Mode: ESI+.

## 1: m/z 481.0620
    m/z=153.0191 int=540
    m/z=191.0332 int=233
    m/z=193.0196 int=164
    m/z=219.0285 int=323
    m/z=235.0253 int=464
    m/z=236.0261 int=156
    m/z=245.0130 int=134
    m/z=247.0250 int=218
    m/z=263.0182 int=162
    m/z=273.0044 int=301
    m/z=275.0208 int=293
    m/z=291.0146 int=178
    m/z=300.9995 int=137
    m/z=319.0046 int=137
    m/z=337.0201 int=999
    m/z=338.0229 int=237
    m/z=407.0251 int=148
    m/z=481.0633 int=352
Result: Peaks explained: 337.0201 C14H9O10+, 153.0191 C7H5O4+. Best ion formula, uncertain: C20H17O14+. Observed at 147 s.

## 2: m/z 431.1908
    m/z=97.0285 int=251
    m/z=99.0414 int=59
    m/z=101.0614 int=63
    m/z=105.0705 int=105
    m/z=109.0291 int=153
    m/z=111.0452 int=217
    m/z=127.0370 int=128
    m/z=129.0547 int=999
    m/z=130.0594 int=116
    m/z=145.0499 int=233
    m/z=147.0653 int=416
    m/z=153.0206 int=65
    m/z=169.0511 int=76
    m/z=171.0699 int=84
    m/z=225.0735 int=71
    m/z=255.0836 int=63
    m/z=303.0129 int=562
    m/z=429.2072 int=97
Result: Low-mass fragments fit 109.0291 C6H5O2+, 105.0705 C8H9+, 97.0285 C5H5O2+. Observed at 178 s.

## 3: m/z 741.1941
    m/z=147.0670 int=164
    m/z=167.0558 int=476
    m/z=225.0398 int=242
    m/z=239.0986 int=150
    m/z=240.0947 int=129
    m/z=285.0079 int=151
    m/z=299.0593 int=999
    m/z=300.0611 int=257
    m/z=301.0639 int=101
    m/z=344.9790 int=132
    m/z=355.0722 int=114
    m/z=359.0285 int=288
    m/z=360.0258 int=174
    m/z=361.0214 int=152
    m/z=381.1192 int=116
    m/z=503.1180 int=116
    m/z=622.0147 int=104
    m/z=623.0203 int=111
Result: Likely siloxane background ion. This scan alone may not settle the call. Observed at 111 s.

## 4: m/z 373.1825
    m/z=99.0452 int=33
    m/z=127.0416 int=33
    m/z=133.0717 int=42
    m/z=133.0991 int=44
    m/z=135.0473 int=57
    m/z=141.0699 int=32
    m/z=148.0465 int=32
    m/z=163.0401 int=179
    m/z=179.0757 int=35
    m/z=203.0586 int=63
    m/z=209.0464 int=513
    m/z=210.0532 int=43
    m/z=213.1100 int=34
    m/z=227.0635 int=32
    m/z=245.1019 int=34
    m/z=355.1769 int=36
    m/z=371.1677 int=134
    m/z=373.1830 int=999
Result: Low-mass fragments fit 141.0699 C11H9+. Observed at 147 s.

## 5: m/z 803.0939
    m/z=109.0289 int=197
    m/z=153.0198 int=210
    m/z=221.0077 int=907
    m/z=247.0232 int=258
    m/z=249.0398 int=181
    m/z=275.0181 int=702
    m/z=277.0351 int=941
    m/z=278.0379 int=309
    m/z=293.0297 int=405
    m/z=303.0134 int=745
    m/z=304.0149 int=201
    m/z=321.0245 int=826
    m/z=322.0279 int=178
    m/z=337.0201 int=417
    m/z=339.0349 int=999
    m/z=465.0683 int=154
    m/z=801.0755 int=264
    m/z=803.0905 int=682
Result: Ion C34H27O23+, likely [M+H]+ of C34H26O23; structure open. Observed at 174 s.

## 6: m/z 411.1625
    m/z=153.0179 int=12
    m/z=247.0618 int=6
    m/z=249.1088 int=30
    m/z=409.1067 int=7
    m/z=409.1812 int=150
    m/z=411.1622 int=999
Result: Ion C18H28NaO9+, likely [M+Na]+ of C18H28O9; structure open. Observed at 158 s.

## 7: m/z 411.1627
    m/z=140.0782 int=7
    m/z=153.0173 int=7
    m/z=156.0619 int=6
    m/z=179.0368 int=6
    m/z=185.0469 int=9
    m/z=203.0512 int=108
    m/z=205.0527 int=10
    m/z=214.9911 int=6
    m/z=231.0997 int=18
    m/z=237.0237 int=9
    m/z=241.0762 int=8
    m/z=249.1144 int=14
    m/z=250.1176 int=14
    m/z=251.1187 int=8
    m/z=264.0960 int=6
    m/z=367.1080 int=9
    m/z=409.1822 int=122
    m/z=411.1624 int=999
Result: Best ion formula, uncertain: C18H28NaO9+. This scan alone may not settle the call. Observed at 150 s.

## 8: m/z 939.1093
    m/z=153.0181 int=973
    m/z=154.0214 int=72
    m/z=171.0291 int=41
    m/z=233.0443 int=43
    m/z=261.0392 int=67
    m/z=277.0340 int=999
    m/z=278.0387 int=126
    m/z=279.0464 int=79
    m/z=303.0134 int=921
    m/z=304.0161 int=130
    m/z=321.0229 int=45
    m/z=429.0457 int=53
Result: Fragments: 277.0340 C13H9O7+, 261.0392 C13H9O6+, 153.0181 C7H5O4+. Ion C41H31O26+, likely [M+H]+ of C41H30O26; structure open. Class: Tannins. Observed at 174 s.
Possible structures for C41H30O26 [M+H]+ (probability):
Tellimagrandin II, O=C(OC1OC2COC(=O)c3cc(O)c(O)c(O)c3-c3c(cc(O)c(O)c3O)C(=O)OC2C(OC(=O)c2cc(O)c(O)c(O)c2)C1OC(=O)c1cc(O)c(O)c(O)c1)c1cc(O)c(O)c(O)c1 24%
O=C(OCC1OC(OC(=O)c2cc(O)c(O)c(O)c2)C2OC(=O)c3cc(O)c(O)c(O)c3-c3c(cc(O)c(O)c3O)C(=O)OC2C1OC(=O)c1cc(O)c(O)c(O)c1)c1cc(O)c(O)c(O)c1 3%
something else 73%

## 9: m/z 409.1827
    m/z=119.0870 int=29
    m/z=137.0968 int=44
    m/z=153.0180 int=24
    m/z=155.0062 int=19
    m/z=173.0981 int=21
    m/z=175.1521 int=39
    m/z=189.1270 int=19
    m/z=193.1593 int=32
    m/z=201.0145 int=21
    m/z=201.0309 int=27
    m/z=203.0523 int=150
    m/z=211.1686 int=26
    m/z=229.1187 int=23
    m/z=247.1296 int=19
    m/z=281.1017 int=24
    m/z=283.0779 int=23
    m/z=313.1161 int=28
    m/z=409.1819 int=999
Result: Ion C19H30NaO8+, likely [M+Na]+ of C19H30O8; structure open. Observed at 144 s.

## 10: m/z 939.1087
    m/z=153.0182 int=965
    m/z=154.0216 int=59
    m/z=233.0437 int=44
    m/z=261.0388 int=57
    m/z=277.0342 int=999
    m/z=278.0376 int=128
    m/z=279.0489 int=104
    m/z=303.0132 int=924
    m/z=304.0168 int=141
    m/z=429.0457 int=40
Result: Fragments: 429.0457 C20H13O11+, 279.0489 C13H11O7+, 277.0342 C13H9O7+, 261.0388 C13H9O6+, 233.0437 C12H9O5+, 153.0182 C7H5O4+. Ion C41H31O26+, likely [M+H]+ of C41H30O26; structure open. Class: Tannins. Observed at 177 s.
Possible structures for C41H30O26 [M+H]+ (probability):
Tellimagrandin II, O=C(OC1OC2COC(=O)c3cc(O)c(O)c(O)c3-c3c(cc(O)c(O)c3O)C(=O)OC2C(OC(=O)c2cc(O)c(O)c(O)c2)C1OC(=O)c1cc(O)c(O)c(O)c1)c1cc(O)c(O)c(O)c1 24%
O=C(OCC1OC(OC(=O)c2cc(O)c(O)c(O)c2)C2OC(=O)c3cc(O)c(O)c(O)c3-c3c(cc(O)c(O)c3O)C(=O)OC2C1OC(=O)c1cc(O)c(O)c(O)c1)c1cc(O)c(O)c(O)c1 3%
something else 73%

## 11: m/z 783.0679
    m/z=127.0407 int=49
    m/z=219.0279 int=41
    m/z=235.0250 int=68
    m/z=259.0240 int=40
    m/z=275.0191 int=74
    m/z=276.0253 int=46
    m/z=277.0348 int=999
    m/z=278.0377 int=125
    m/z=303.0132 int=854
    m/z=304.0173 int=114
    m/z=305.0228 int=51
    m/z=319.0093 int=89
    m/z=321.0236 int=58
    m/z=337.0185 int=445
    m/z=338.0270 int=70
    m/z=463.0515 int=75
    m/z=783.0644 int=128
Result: Fragments: 337.0185 C14H9O10+, 277.0348 C13H9O7+. Ion C34H23O22+, likely [M+H]+ of C34H22O22; structure open. Class: Tannins. Observed at 150 s.

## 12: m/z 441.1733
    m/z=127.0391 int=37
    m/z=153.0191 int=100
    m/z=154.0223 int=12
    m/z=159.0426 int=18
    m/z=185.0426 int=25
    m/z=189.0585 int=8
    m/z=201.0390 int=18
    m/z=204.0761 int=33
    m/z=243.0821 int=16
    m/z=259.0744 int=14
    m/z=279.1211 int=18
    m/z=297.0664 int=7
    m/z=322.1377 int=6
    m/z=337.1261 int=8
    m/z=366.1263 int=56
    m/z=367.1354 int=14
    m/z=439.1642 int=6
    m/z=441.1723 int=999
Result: Neutral losses: C6H10O5 to 279.1211. Low-mass fragments fit 127.0391 C6H7O3+. Observed at 148 s.

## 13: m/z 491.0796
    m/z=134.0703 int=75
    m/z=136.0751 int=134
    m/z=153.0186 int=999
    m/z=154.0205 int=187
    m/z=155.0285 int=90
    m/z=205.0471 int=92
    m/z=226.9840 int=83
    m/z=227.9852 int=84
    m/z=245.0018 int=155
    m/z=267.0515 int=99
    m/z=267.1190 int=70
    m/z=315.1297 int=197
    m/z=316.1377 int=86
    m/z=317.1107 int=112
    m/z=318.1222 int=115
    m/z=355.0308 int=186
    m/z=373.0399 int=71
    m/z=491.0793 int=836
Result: Best ion formula, uncertain: C20H20NaO13+. This ion alone may not settle the call. Observed at 166 s.

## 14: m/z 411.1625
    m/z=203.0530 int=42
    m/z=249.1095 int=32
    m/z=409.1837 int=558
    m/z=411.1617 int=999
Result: Fragments: 249.1095 C12H18NaO4+, 203.0530 C6H12NaO6+. Ion C18H28NaO9+, likely [M+Na]+ of C18H28O9; structure open. Observed at 152 s.

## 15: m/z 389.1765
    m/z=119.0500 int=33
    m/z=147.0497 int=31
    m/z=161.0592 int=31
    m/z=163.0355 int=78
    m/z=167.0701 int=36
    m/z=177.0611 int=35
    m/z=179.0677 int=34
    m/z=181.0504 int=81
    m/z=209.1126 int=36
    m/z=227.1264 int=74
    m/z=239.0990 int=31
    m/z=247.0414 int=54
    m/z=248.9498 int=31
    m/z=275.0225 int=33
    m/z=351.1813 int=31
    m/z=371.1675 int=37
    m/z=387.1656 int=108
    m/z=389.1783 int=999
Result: Neutral losses: H2O to 371.1675, C6H12O6 to 209.1126. Observed at 122 s.

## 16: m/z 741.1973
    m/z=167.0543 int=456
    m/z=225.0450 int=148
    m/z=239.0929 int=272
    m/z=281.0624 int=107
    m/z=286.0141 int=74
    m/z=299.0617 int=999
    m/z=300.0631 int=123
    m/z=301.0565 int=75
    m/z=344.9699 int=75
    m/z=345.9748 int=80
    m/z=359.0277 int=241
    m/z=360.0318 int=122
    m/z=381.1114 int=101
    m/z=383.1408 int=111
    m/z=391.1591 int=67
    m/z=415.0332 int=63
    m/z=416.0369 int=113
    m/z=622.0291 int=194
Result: Likely siloxane background ion. This scan alone may not settle the call. Observed at 80 s.

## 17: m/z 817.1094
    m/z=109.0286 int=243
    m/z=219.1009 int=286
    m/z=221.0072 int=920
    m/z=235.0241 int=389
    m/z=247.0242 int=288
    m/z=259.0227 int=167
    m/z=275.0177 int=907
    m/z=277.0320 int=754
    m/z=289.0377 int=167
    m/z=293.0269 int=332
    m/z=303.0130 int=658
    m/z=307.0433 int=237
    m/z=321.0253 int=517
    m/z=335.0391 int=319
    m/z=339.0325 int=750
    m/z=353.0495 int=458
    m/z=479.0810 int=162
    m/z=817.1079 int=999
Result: Ion C35H29O23+, likely [M+H]+ of C35H28O23; structure open. Class: Tannins. Observed at 174 s.

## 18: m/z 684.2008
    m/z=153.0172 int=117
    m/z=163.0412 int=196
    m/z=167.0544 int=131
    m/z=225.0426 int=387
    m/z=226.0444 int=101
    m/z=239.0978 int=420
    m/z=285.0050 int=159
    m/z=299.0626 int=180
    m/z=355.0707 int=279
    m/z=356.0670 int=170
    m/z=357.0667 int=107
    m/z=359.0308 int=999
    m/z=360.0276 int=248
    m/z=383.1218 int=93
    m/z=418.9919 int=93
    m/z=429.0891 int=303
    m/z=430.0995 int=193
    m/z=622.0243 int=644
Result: Likely siloxane background ion. Observed at 77 s.

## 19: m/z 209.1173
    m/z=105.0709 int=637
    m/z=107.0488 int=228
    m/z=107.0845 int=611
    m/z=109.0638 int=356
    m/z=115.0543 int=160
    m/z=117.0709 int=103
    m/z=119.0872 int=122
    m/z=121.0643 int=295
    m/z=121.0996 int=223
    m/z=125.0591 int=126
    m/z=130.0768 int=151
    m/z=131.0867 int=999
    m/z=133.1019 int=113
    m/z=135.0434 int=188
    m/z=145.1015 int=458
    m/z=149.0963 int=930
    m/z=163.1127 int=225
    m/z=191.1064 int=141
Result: Ion C12H17O3+, likely [M+H]+ of C12H16O3; structure open. This scan alone may not settle the call. Observed at 167 s.

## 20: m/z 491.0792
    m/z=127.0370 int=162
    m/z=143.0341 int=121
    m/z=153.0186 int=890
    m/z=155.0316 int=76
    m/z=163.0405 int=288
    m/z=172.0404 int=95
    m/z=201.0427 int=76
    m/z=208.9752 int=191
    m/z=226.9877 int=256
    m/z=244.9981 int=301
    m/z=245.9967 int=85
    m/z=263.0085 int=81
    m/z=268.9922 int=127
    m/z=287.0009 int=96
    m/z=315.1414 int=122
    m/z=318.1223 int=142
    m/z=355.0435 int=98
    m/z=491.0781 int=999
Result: Best ion formula, uncertain: C20H20NaO13+. This ion alone may not settle the call. Observed at 167 s.

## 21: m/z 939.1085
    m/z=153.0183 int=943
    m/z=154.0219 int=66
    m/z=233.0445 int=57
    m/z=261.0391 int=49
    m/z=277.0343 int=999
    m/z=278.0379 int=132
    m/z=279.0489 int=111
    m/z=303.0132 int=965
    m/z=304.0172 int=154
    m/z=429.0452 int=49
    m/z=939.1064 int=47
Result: Ion C41H31O26+, likely [M+H]+ of C41H30O26; structure open. Observed at 175 s.
Possible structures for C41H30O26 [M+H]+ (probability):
Tellimagrandin II, O=C(OC1OC2COC(=O)c3cc(O)c(O)c(O)c3-c3c(cc(O)c(O)c3O)C(=O)OC2C(OC(=O)c2cc(O)c(O)c(O)c2)C1OC(=O)c1cc(O)c(O)c(O)c1)c1cc(O)c(O)c(O)c1 24%
O=C(OCC1OC(OC(=O)c2cc(O)c(O)c(O)c2)C2OC(=O)c3cc(O)c(O)c(O)c3-c3c(cc(O)c(O)c3O)C(=O)OC2C1OC(=O)c1cc(O)c(O)c(O)c1)c1cc(O)c(O)c(O)c1 3%
something else 73%

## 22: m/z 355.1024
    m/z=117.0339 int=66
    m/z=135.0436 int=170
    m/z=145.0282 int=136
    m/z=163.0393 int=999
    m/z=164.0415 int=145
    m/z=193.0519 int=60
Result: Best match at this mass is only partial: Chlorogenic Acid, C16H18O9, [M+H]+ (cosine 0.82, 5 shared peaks). Observed at 62 s.

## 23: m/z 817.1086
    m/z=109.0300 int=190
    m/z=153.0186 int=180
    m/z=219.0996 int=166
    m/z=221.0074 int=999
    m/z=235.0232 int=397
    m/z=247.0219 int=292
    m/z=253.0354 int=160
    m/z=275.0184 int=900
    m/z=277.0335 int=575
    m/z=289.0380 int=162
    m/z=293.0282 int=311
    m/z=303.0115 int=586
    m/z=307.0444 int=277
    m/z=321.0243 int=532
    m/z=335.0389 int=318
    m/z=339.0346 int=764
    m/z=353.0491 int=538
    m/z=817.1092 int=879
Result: Assigned ions: 353.0491 C15H13O10+, 339.0346 C14H11O10+, 277.0335 C13H9O7+, 275.0184 C13H7O7+. Ion C35H29O23+, likely [M+H]+ of C35H28O23; structure open. Class: Tannins. Observed at 176 s.

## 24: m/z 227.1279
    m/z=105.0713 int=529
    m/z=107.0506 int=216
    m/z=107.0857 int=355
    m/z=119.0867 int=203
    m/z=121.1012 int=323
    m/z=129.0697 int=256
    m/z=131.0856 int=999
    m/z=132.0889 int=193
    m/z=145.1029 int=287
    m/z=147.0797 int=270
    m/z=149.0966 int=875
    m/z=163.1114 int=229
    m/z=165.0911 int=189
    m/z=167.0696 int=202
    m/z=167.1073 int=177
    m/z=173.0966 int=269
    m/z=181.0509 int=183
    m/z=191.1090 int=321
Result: [M+H]+ of C12H18O4; best candidate, uncertain: 12-hydroxyjasmonic acid, O=C(O)CC1CCC(=O)C1CC=CCCO. Class: Fatty Acyls. Observed at 150 s.
Possible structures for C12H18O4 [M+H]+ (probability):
12-hydroxyjasmonic acid, O=C(O)CC1CCC(=O)C1CC=CCCO 53%
4'-hydroxyjasmonic acid, CC(O)C=CCC1C(=O)CCC1CC(=O)O 7%
8-hydroxyjasmonic acid, CCC=CC(O)C1C(=O)CCC1CC(=O)O 3%
something else 37%

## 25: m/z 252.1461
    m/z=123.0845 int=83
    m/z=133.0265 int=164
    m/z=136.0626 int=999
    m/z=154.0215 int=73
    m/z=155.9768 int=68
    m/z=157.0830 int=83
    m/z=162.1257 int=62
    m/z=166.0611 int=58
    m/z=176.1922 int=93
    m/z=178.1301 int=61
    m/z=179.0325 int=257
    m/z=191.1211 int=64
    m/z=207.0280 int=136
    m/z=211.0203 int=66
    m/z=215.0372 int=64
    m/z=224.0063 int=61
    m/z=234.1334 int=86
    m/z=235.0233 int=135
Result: No confident match or formula. Observed at 92 s.

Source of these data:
Species: Acer (maple)
Mass spectrometer: maXis
Extract: dichloromethane-methanol (2:1)
Material: maple leaves
Method: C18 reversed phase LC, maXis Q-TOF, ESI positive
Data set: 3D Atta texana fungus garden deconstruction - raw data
Keywords: Atta texana, Fungus-growing Atta texana
MassIVE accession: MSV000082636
